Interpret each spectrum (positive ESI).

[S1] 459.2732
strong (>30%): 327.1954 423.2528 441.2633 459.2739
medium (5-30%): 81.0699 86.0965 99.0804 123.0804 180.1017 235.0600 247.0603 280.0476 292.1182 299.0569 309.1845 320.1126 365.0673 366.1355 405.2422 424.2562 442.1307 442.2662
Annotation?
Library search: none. No formula scored well. Losses from the precursor: H2O to 441.2633, 2 H2O to 423.2528, 3 H2O to 405.2422. Low-mass fragments fit 123.0804 C8H11O+, 99.0804 C6H11O+, 86.0965 C5H12N+, 81.0699 C6H9+. Commonly read as 86.0965 (leucine or isoleucine immonium), though other structures fit. It comes off at 4.0 min.

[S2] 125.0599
strong (>30%): 79.0543 [C6H7+ (CH2O2 lost)] 83.0491 [C5H7O+ (C2H2O lost)] 96.0444 97.0285 [C5H5O2+ (C2H4 lost)] 107.0492 [C7H7O+ (H2O lost)] 125.0597 [C7H9O2+ (precursor)]
medium (5-30%): 53.0389 [C4H5+ (C3H4O2 lost)] 55.0181 [C3H3O+ (C4H6O lost)] 55.0546 [C4H7+ (C3H2O2 lost)] 67.0180 [C4H3O+ (C3H6O lost)] 69.0336 [C4H5O+ (C3H4O lost)] 79.0178 [C5H3O+ (C2H6O lost)] 80.0496 81.0700 [C6H9+ (CO2 lost)] 82.0653 82.0731 84.0445 95.0490 [C6H7O+ (CH2O lost)] 97.0648 [C6H9O+ (CO lost)] 98.0601 107.0854 108.0445
Annotation?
Likely formula C7H8O2 ([M+H]+, ion C7H9O2+). Estimated probability 0.85. It comes off at 4.0 min.

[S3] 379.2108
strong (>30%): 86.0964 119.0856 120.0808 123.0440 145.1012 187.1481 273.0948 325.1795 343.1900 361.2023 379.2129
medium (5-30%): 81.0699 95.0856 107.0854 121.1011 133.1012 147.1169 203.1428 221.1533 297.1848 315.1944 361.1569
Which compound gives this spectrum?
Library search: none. No formula scored well. Losses from the precursor: 2 H2O to 343.1900, 3 H2O to 325.1795, CH2O2 + H2O to 315.1944. Low-mass fragments fit 147.1169 C11H15+, 145.1012 C11H13+, 133.1012 C10H13+, 123.0440 C7H7O2+, 120.0808 C8H10N+, 119.0856 C9H11+, 107.0854 C8H11+, 95.0856 C7H11+, 86.0964 C5H12N+, 81.0699 C6H9+. Commonly read as 120.0808 (phenylalanine immonium), 86.0964 (leucine or isoleucine immonium), though other structures fit. It comes off at 4.0 min.

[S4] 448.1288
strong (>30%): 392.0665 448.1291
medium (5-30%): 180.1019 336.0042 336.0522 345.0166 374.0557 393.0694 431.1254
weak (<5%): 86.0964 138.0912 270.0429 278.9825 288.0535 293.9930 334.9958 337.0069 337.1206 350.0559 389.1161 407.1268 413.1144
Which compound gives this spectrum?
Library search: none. Ranked ion formulas (unconfirmed): C18H28NO8P2+ (84% of fragment height). If C18H28NO8P2+: main product ions: 392.0665 C14H20NO8P2+, 374.0557 C14H18NO7P2+, 350.0559 C12H18NO7P2+, 336.0042 C10H12NO8P2+, 278.9825 C8H9O7P2+, 180.1019 C10H14NO2+. Losses from the precursor: C4H8 to 392.0665. It comes off at 4.0 min.

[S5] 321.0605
strong (>30%): 231.0652 [C13H11O4+ (C2H2O4 lost)] 277.0706 [C14H13O6+ (CO2 lost)] 303.0498 [C15H11O7+ (H2O lost)] 321.0599 [C15H13O8+ (precursor)]
medium (5-30%): 86.0964 203.0703 [C12H11O3+ (C3H2O5 lost)] 204.0781 205.0858 [C12H13O3+ (C3O5 lost)] 229.0497 [C13H9O4+ (C2H4O4 lost)] 232.0686 233.0807 [C13H13O4+ (C2O4 lost)] 257.0445 [C14H9O5+ (CH2O2 + H2O lost)] 259.0602 [C14H11O5+ (CH2O3 lost)] 275.0529
weak (<5%): 163.1117 175.0754 [C11H11O2+ (C4H2O6 lost)] 217.0134 235.0236 [C11H7O6+ (C4H6O2 lost)] 245.0446 [C13H9O5+ (C2H4O3 lost)] 274.0695 278.0739 304.0531
Best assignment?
[M+H]+ of C15H12O8; a weak lead is alternarian acid, COc1cc(O)c(C(=O)O)c(-c2c(C)cc(C(=O)O)oc2=O)c1 or something close to it. Estimated probability 0.55. It comes off at 4.0 min.
Possible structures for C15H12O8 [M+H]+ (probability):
alternarian acid, COc1cc(O)c(C(=O)O)c(-c2c(C)cc(C(=O)O)oc2=O)c1: 0.10
Alternatain B, COc1cc(O)c(C(=O)O)c(-c2cc(=O)oc(C(=O)O)c2C)c1: 0.05
none of these: 0.85

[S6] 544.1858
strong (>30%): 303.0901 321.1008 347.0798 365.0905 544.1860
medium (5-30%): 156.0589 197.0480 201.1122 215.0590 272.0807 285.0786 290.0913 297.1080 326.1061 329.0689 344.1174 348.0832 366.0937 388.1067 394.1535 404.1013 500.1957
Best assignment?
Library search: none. No formula scored well. It comes off at 4.0 min.

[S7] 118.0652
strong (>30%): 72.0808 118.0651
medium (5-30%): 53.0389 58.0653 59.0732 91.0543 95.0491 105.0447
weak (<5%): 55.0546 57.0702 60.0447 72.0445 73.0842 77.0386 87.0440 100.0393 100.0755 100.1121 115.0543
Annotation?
Tentative composition C8H8N+. It comes off at 4.0 min.

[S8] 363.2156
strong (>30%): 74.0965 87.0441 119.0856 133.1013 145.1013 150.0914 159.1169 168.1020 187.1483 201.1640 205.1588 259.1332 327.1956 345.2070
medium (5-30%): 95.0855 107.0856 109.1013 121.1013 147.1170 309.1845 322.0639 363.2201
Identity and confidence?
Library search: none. No formula scored well. Losses from the precursor: 2 H2O to 327.1956, 3 H2O to 309.1845. Low-mass fragments fit 159.1169 C12H15+, 150.0914 C9H12NO+, 147.1170 C11H15+, 145.1013 C11H13+, 133.1013 C10H13+, 119.0856 C9H11+, 109.1013 C8H13+, 107.0856 C8H11+, 95.0855 C7H11+, 87.0441 C4H7O2+, 74.0965 C4H12N+. It comes off at 4.0 min.

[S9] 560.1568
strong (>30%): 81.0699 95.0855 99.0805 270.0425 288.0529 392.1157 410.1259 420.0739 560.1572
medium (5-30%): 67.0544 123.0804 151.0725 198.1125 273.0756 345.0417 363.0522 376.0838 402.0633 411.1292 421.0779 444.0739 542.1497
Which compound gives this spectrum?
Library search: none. No formula scored well. Low-mass fragments fit 123.0804 C8H11O+, 99.0805 C6H11O+, 95.0855 C7H11+, 81.0699 C6H9+, 67.0544 C5H7+. It comes off at 4.0 min.

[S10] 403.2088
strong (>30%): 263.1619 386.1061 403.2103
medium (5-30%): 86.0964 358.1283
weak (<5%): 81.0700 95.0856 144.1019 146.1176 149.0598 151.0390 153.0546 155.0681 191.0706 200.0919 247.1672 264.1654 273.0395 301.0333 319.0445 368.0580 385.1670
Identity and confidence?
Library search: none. No formula scored well. Low-mass fragments fit 153.0546 C8H9O3+, 86.0964 C5H12N+. It comes off at 4.1 min.

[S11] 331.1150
strong (>30%): 331.1150 [C16H20NaO6+ (precursor)]
medium (5-30%): 191.0315 [C8H8NaO4+ (C8H12O2 lost)] 287.1252 [C15H20NaO4+ (CO2 lost)]
weak (<5%): 145.0286 [C9H5O2+ (C7H15NaO4 lost)] 163.0728 [C8H12NaO2+ (C8H8O4 lost)] 177.0545 [C10H9O3+ (C6H11NaO3 lost)] 181.0835 [C8H14NaO3+ (C8H6O3 lost)] 192.0350 255.0653 268.0467 286.0580 288.1282 291.0634 313.1067
Which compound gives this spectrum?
[M+Na]+ of C16H20O6; a weak lead is 11-Hydroxycurvularin, CC1CCCC(O)CC(=O)c2c(O)cc(O)cc2CC(=O)O1 or something close to it. Estimated probability 0.63. It comes off at 4.0 min.
Possible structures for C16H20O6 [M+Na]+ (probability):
11-Hydroxycurvularin, CC1CCCC(O)CC(=O)c2c(O)cc(O)cc2CC(=O)O1: 0.42
Sumalactone D, CC(O)C1CCCCC(=O)c2c(O)cc(O)cc2CC(=O)O1: 0.03
none of these: 0.55

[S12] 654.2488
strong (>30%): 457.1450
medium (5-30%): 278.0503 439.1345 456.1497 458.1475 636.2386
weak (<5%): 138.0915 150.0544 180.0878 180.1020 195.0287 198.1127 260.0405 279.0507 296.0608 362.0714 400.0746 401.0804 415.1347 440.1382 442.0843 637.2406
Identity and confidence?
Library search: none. No formula scored well. It comes off at 4.0 min.

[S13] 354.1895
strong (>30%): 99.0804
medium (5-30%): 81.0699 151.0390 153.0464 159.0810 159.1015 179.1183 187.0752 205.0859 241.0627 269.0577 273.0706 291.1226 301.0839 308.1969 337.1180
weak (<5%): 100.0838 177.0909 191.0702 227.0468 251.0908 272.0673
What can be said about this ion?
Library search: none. No formula scored well. Low-mass fragments fit 159.1015 C8H15O3+, 99.0804 C6H11O+, 81.0699 C6H9+. It comes off at 4.0 min.

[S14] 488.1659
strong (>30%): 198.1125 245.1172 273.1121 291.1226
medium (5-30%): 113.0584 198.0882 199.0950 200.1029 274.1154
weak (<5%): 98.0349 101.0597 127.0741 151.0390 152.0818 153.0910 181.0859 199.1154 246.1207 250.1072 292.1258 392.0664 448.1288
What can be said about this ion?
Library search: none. Ranked ion formulas (unconfirmed): C23H26N3O9+ (91% of fragment height). It comes off at 4.0 min.

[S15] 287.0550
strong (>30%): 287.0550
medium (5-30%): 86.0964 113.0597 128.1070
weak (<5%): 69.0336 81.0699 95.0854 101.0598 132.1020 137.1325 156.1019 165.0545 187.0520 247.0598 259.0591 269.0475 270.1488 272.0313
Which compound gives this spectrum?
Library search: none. No formula scored well. Low-mass fragments fit 132.1020 C6H14NO2+, 101.0598 C5H9O2+, 86.0964 C5H12N+. Commonly read as 86.0964 (leucine or isoleucine immonium), though other structures fit. It comes off at 4.0 min.

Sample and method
Species: Alternaria
Mass spectrometer: Q Exactive
Method: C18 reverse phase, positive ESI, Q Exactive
Time: 3 weeks
Extract: ethyl acetate
Material: fungal culture extract
Project: Chemical and Genetic Fungal Diversity
Keywords: LCMS, ALTERNARIA
